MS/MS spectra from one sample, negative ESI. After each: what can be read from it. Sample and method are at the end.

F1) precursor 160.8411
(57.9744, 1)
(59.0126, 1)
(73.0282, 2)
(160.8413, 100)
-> Reads as inorganic or metal-containing ion. This scan alone may not settle the call. Confidence 0.76. Retention time: 72 s. Energy setting: 30.

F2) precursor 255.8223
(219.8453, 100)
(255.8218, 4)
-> Reads as inorganic or metal-containing ion. This scan alone may not settle the call. Confidence 0.78. Retention time: 72 s. Energy setting: 30.

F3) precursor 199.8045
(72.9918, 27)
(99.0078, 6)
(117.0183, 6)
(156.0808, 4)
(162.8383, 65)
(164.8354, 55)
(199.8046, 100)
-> Reads as inorganic or metal-containing ion. Confidence 0.80. Retention time: 72 s. Energy setting: 30.

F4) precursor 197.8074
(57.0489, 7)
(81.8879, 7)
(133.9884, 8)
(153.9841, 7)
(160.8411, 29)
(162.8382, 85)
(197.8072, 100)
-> Reads as inorganic or metal-containing ion. This scan alone may not settle the call. Confidence 0.78. Retention time: 73 s. Energy setting: 30.

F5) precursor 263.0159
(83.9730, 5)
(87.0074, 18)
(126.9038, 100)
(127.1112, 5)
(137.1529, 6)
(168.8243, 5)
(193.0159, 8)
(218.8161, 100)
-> Reads as inorganic or metal-containing ion. Confidence 0.80. The spectrum may be mixed. Retention time: 73 s. Energy setting: 30.

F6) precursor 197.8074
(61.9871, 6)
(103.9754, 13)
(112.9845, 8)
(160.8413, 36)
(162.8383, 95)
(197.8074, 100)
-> Reads as inorganic or metal-containing ion. This scan alone may not settle the call. Confidence 0.78. Retention time: 79 s. Energy setting: 30.

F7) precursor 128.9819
(56.9970, 4)
(67.0179, 3)
(72.9918, 64) <C2HO3- loss of C2O2>
(90.0254, 4)
(100.9869, 100) <C3HO4- loss of CO>
(128.9821, 19) <C4HO5- precursor>
-> Likely formula C4H2O5 ([M-H]-, ion C4HO5-). Confidence 0.76. Retention time: 79 s. Energy setting: 30.

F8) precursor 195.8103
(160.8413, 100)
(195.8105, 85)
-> Reads as inorganic or metal-containing ion. This scan alone may not settle the call. Confidence 0.78. Retention time: 80 s. Energy setting: 30.

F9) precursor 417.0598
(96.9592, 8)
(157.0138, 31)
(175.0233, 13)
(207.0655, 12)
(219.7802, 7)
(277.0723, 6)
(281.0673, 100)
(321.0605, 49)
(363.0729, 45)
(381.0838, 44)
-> Ion formula C17H18ClO10-; adduct and structure open. This ion alone may not settle the call. Retention time: 82 s. Energy setting: 30.

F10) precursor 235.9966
(72.9918, 100) <C2HO3- loss of C5H6ClNO3>
(99.0076, 81) <C4H3O3- loss of C3H4ClNO3>
(111.0075, 25) <C5H3O3- loss of C2H4ClNO3>
(112.9869, 45) <C4HO4- loss of C3H6ClNO2>
(115.0026, 13) <C4H3O4- loss of C3H4ClNO2>
(117.0182, 83) <C4H5O4- loss of C3H2ClNO2>
(129.0183, 15) <C5H5O4- loss of C2H2ClNO2>
(145.0134, 15) <C5H5O5- loss of C2H2ClNO>
(173.0085, 75) <C6H5O6- loss of CH2ClN>
(200.0199, 23)
-> Best ion formula, uncertain: C7H7ClNO6-. Confidence 0.66. Retention time: 82 s. Energy setting: 30.

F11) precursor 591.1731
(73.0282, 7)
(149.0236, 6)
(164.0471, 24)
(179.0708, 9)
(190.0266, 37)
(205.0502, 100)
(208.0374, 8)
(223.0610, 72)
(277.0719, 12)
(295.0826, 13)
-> Ion formula C28H31O14-; adduct and structure open. Retention time: 83 s. Energy setting: 30.

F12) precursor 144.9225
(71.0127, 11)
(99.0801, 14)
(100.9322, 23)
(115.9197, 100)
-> Reads as inorganic or metal-containing ion. Confidence 0.80. Retention time: 88 s. Energy setting: 30.

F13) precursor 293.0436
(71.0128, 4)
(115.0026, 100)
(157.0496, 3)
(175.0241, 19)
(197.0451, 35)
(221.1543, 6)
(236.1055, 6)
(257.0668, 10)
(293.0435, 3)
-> Ranked ion formulas (unconfirmed): C10H14O8P- (70% of fragment height); C11H14ClO7- (70% of fragment height). Top candidate: [M-H]- of C10H15O8P. If C10H14O8P-: peaks explained: 197.0451 C9H9O5-, 115.0026 C4H3O4-. Retention time: 88 s. Energy setting: 30.

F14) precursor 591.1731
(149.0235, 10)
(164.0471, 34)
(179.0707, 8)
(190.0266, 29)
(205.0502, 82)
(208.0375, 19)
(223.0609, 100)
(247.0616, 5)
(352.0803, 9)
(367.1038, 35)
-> Ion formula C28H31O14-; adduct and structure open. This scan alone may not settle the call. Retention time: 90 s. Energy setting: 30.

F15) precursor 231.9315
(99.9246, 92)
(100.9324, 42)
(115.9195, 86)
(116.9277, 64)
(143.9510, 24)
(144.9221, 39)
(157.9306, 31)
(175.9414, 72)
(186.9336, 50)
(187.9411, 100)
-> Reads as inorganic or metal-containing ion. Confidence 0.80. Retention time: 90 s. Energy setting: 30.

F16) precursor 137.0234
(93.0334, 100) <C6H5O- loss of CO2>
(95.0599, 5)
(137.0235, 37) <C7H5O3- precursor>
-> Likely formula C7H6O3 ([M-H]-, ion C7H5O3-). This scan alone may not settle the call. Confidence 0.74. Retention time: 90 s. Energy setting: 30.
Candidates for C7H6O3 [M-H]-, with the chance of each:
- Salicylic acid, O=C(O)c1ccccc1O, p=0.23
- 4-Hydroxybenzoic acid, O=C(O)c1ccc(O)cc1, p=0.12
- O=C(O)C1=CC(=CO)C=C1, p=0.07
- 3-hydroxybenzoic acid, O=C(O)c1cccc(O)c1, p=0.07
- none of these, p=0.51

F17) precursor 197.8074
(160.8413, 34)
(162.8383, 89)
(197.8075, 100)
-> Reads as inorganic or metal-containing ion. This scan alone may not settle the call. Confidence 0.78. Retention time: 91 s. Energy setting: 30.

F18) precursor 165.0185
(121.0284, 100) <C7H5O2- loss of CO2>
(139.0393, 5)
(165.0186, 45) <C8H5O4- precursor>
-> Likely formula C8H6O4 ([M-H]-, ion C8H5O4-). This scan alone may not settle the call. Confidence 0.90. Retention time: 92 s. Energy setting: 30.

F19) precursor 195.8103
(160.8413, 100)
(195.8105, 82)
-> Reads as inorganic or metal-containing ion. Confidence 0.80. Retention time: 92 s. Energy setting: 30.

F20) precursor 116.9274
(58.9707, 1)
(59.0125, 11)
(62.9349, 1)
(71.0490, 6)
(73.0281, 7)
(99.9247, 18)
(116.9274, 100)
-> Not annotated. The spectrum may be mixed. Retention time: 93 s. Energy setting: 30.

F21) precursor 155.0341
(95.9335, 7)
(111.0440, 100) <C6H7O2- loss of CO2>
(155.0337, 10) <C7H7O4- precursor>
-> Best ion formula, uncertain: C7H7O4-. This ion alone may not settle the call. Confidence 0.83. Retention time: 93 s. Energy setting: 30.

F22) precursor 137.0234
(93.0334, 100) <C6H5O- loss of CO2>
(137.0235, 24) <C7H5O3- precursor>
-> Likely formula C7H6O3 ([M-H]-, ion C7H5O3-). This scan alone may not settle the call. Confidence 0.74. Retention time: 94 s. Energy setting: 30.
Candidates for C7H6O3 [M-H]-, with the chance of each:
- Salicylic acid, O=C(O)c1ccccc1O, p=0.23
- 4-Hydroxybenzoic acid, O=C(O)c1ccc(O)cc1, p=0.12
- O=C(O)C1=CC(=CO)C=C1, p=0.07
- 3-hydroxybenzoic acid, O=C(O)c1cccc(O)c1, p=0.07
- none of these, p=0.51

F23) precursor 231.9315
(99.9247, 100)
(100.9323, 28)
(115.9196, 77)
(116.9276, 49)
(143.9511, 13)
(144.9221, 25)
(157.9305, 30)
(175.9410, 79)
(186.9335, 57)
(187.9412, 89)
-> Reads as inorganic or metal-containing ion. Confidence 0.80. Retention time: 95 s. Energy setting: 30.

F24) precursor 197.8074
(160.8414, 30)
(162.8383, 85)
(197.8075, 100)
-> Reads as inorganic or metal-containing ion. This scan alone may not settle the call. Confidence 0.78. Retention time: 95 s. Energy setting: 30.

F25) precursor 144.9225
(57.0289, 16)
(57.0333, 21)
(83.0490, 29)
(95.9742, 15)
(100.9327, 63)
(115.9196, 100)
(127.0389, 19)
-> Reads as inorganic or metal-containing ion. Confidence 0.80. The spectrum may be mixed. Retention time: 95 s. Energy setting: 30.

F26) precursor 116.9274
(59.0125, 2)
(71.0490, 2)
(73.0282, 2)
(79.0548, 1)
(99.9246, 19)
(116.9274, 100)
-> Unassigned. The spectrum may be mixed. Retention time: 96 s. Energy setting: 30.

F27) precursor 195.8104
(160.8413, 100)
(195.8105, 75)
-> Reads as inorganic or metal-containing ion. This scan alone may not settle the call. Confidence 0.78. Retention time: 97 s. Energy setting: 30.

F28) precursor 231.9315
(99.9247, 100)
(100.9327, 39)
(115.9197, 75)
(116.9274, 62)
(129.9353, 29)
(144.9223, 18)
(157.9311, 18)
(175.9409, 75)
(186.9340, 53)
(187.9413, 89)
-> Reads as inorganic or metal-containing ion. Confidence 0.80. Retention time: 98 s. Energy setting: 30.

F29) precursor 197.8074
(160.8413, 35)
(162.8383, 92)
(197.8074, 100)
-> Reads as inorganic or metal-containing ion. This scan alone may not settle the call. Confidence 0.78. Retention time: 98 s. Energy setting: 30.

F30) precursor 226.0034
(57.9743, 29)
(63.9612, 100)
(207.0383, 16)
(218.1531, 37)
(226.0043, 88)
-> Reads as inorganic or metal-containing ion. Confidence 0.65. Retention time: 99 s. Energy setting: 30.

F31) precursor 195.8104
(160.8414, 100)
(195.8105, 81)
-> Reads as inorganic or metal-containing ion. Confidence 0.80. Retention time: 100 s. Energy setting: 30.

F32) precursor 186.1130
(99.0075, 2)
(99.9246, 8)
(125.0961, 76) <C8H13O- loss of CH3NO2>
(142.1228, 3)
(186.1129, 100) <C9H16NO3- precursor>
-> [M-H]- of C9H17NO3; a weak lead is 9-amino-9-oxononanoic acid, NC(=O)CCCCCCCC(=O)O or something close to it. Confidence 0.51. Retention time: 102 s. Energy setting: 30.
Candidates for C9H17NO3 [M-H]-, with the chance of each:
- 9-amino-9-oxononanoic acid, NC(=O)CCCCCCCC(=O)O, p=0.36
- 8-amino-2-methyl-8-oxooctanoic acid, CC(CCCCCC(N)=O)C(=O)O, p=0.04
- none of these, p=0.60

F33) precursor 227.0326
(57.0335, 22) <C3H5O- loss of C4H7ClO5>
(72.9918, 17) <C2HO3- loss of C5H11ClO3>
(99.0076, 100) <C4H3O3- loss of C3H9ClO3>
(111.0079, 31) <C5H3O3- loss of C2H9ClO3>
(112.9872, 81) <C4HO4- loss of C3H11ClO2>
(129.0181, 29) <C5H5O4- loss of C2H7ClO2>
(180.8313, 26)
(227.0323, 19) <C7H12ClO6- precursor>
-> Likely formula C7H12O6 ([M+Cl]-, ion C7H12ClO6-). This ion alone may not settle the call. Confidence 0.85. Retention time: 103 s. Energy setting: 30.

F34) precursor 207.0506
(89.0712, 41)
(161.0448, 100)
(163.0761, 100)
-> Ion formula C7H11O7-; adduct and structure open. Retention time: 103 s. Energy setting: 30.

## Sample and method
Sample origin: Arabidopsis thaliana
Instrument: Thermo Q Exactive HF hybrid Orbitrap
Material: plant tissue
Method: HILIC amide, negative mode
Study: Arabidopsis Nit1 knockout metabolomics
